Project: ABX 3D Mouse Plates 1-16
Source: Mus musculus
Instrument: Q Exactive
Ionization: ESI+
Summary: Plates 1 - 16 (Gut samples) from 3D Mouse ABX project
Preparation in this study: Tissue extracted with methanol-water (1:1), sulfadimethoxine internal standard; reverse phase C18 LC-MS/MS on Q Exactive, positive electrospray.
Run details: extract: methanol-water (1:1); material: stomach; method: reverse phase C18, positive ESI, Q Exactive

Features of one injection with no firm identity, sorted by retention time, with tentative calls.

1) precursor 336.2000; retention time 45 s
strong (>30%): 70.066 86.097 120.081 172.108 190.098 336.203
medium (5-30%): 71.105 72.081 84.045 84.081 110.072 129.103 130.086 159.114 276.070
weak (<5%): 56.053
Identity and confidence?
Small ions: 172.108 C7H14N3O2+, 130.086 C6H12NO2+, 129.103 C6H13N2O+, 120.081 C8H10N+, 86.097 C5H12N+, 84.081 C5H10N+, 84.045 C4H6NO+, 72.081 C4H10N+, 70.066 C4H8N+. Often a marker: 120.081 (phenylalanine immonium), 86.097 (leucine or isoleucine immonium), 70.066 (proline immonium); isomers are possible. No confident formula. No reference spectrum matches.

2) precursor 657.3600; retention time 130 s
strong (>30%): 70.065 [C4H8N+] 72.081 [C4H10N+] 86.097 [C5H12N+] 141.102 [C7H13N2O+] 169.097 [C8H13N2O2+] 169.134 [C9H17N2O+] 197.129 [C10H17N2O2+] 258.145 [C11H20N3O4+] 286.174 [C11H22N6O3+•]
medium (5-30%): 101.071 [C4H9N2O+] 120.066 [C4H10NO3+] 157.134 [C8H17N2O+] 161.093 167.081 [C8H11N2O2+] 185.129 [C9H17N2O2+] 198.088 [C8H12N3O3+] 216.098 [C8H14N3O4+] 259.150 267.953 268.165 [C11H20N6O2+•] 465.457 543.562
Which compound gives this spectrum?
Likely formula C28H48N8O10 ([M+H]+, ion C28H49N8O10+).
Structure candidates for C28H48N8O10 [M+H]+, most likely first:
CC(C)CC(NC(=O)C(C)N)C(=O)NC(C(=O)NC(CC(N)=O)C(=O)N1CCCC1C(=O)NC(C)C(=O)NC(C)C(=O)O)C(C)O (in silico), p=0.17
not listed, p=0.83

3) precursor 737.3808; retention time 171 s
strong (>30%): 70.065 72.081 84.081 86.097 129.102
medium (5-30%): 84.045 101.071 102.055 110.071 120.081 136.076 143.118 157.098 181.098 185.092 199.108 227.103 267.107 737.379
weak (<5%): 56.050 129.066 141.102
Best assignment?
Small ions: 157.098 C7H13N2O2+, 143.118 C7H15N2O+, 136.076 C8H10NO+, 120.081 C8H10N+, 110.071 C5H8N3+, 102.055 C4H8NO2+, 101.071 C4H9N2O+, 86.097 C5H12N+, 84.081 C5H10N+, 84.045 C4H6NO+, 72.081 C4H10N+, 70.065 C4H8N+. Often a marker: 110.071 (histidine immonium), 86.097 (leucine or isoleucine immonium), 84.081 (lysine or pipecolate immonium); isomers are possible. Ranked ion formulas (unconfirmed): C32H57N4O15+ 0.11. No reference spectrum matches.

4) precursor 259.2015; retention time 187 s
strong (>30%): 86.097 [C5H12N+] 146.118 [C7H16NO2+]
medium (5-30%): 72.081 [C4H10N+] 160.134 [C8H18NO2+ loss of C5H9NO]
weak (<5%): 259.202 [precursor]
Which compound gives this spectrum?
[M+H]+ of C13H26N2O3; a weak lead is Leu-leu-ome, COC(=O)C(CC(C)C)NC(=O)C(N)CC(C)C or something close to it.
Structure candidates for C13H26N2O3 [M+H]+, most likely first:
Leu-leu-ome, COC(=O)C(CC(C)C)NC(=O)C(N)CC(C)C, p=0.52
not listed, p=0.48

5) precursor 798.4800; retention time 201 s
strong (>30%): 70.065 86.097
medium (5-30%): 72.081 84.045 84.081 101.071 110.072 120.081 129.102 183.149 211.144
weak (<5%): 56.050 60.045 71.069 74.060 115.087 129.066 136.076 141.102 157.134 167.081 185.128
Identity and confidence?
Small ions: 120.081 C8H10N+, 110.072 C5H8N3+, 101.071 C4H9N2O+, 86.097 C5H12N+, 84.081 C5H10N+, 84.045 C4H6NO+, 72.081 C4H10N+, 70.065 C4H8N+. Often a marker: 86.097 (leucine or isoleucine immonium), 84.045 (glutamate or glutamine fragment), 70.065 (proline immonium); isomers are possible. No confident formula. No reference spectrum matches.

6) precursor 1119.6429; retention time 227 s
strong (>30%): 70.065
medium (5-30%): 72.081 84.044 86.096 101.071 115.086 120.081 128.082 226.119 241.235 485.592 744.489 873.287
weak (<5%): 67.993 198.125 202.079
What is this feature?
Small ions: 120.081 C8H10N+, 115.086 C5H11N2O+, 101.071 C4H9N2O+, 86.096 C5H12N+, 84.044 C4H6NO+, 72.081 C4H10N+, 70.065 C4H8N+. Often a marker: 86.096 (leucine or isoleucine immonium), 84.044 (glutamate or glutamine fragment), 70.065 (proline immonium); isomers are possible. No confident formula. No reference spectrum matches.

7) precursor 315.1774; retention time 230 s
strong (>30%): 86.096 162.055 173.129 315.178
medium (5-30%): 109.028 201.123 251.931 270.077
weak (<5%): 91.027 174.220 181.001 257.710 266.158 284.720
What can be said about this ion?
Small ions: 173.129 C8H17N2O2+, 86.096 C5H12N+. Often a marker: 86.096 (leucine or isoleucine immonium); isomers are possible. No confident formula. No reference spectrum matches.

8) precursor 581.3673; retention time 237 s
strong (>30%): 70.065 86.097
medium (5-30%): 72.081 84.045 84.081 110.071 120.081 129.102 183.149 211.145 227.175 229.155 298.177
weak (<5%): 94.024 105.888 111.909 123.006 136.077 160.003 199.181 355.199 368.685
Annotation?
Small ions: 129.102 C6H13N2O+, 120.081 C8H10N+, 110.071 C5H8N3+, 86.097 C5H12N+, 84.081 C5H10N+, 84.045 C4H6NO+, 72.081 C4H10N+, 70.065 C4H8N+. Often a marker: 120.081 (phenylalanine immonium), 86.097 (leucine or isoleucine immonium), 84.081 (lysine or pipecolate immonium); isomers are possible. No confident formula. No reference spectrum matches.

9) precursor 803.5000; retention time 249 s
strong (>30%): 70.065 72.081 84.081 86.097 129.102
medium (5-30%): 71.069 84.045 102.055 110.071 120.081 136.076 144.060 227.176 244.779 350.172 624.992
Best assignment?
Small ions: 136.076 C8H10NO+, 129.102 C6H13N2O+, 120.081 C8H10N+, 110.071 C5H8N3+, 102.055 C4H8NO2+, 86.097 C5H12N+, 84.081 C5H10N+, 84.045 C4H6NO+, 72.081 C4H10N+, 70.065 C4H8N+. Often a marker: 120.081 (phenylalanine immonium), 86.097 (leucine or isoleucine immonium), 84.081 (lysine or pipecolate immonium); isomers are possible. No confident formula. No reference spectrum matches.

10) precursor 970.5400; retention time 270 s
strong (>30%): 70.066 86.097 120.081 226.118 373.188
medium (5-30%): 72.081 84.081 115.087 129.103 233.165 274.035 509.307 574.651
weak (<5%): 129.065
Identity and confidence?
Small ions: 129.103 C6H13N2O+, 120.081 C8H10N+, 115.087 C5H11N2O+, 86.097 C5H12N+, 84.081 C5H10N+, 72.081 C4H10N+, 70.066 C4H8N+. Often a marker: 120.081 (phenylalanine immonium), 86.097 (leucine or isoleucine immonium), 70.066 (proline immonium); isomers are possible. No confident formula. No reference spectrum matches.

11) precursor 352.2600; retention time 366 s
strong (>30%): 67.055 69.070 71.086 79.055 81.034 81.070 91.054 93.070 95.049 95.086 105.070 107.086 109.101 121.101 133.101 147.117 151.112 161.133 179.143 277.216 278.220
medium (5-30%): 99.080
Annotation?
Small ions: 161.133 C12H17+, 151.112 C10H15O+, 147.117 C11H15+, 133.101 C10H13+, 121.101 C9H13+, 109.101 C8H13+, 107.086 C8H11+, 105.070 C8H9+, 99.080 C6H11O+, 95.086 C7H11+, 95.049 C6H7O+, 93.070 C7H9+, 91.054 C7H7+, 81.070 C6H9+, 81.034 C5H5O+, 79.055 C6H7+, 71.086 C5H11+, 69.070 C5H9+, 67.055 C5H7+. Often a marker: 91.054 (benzyl or tropylium); isomers are possible. Ranked ion formulas (unconfirmed): C19H34N3O3+ 0.20. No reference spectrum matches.

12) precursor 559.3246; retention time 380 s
strong (>30%): 75.044 [C3H7O2+] 98.984 [H4O4P+] 109.028 [C6H5O2+] 261.037 [C6H14O9P+]
medium (5-30%): 57.034 [C3H5O+] 57.070 [C4H9+] 59.050 [C3H7O+] 71.086 [C5H11+] 81.034 [C5H5O+] 85.101 [C6H13+] 104.107 114.093 127.039 [C6H7O3+] 140.115 163.059 [C6H11O5+] 271.811 298.959
Best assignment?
Tentatively the lipid LPI O-16:0 (C25H51O11P, [M+H]+).

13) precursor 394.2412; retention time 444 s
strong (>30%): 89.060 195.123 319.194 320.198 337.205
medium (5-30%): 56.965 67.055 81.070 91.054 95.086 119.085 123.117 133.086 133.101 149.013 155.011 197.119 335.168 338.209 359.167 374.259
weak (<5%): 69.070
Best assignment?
Mass differences fit C3H9N to 335.168. Small ions: 133.101 C10H13+, 133.086 C6H13O3+, 123.117 C9H15+, 119.085 C9H11+, 95.086 C7H11+, 91.054 C7H7+, 89.060 C4H9O2+, 81.070 C6H9+, 67.055 C5H7+. Often a marker: 133.086 (polyethylene glycol unit), 89.060 (polyethylene glycol unit); isomers are possible. No confident formula. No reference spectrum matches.
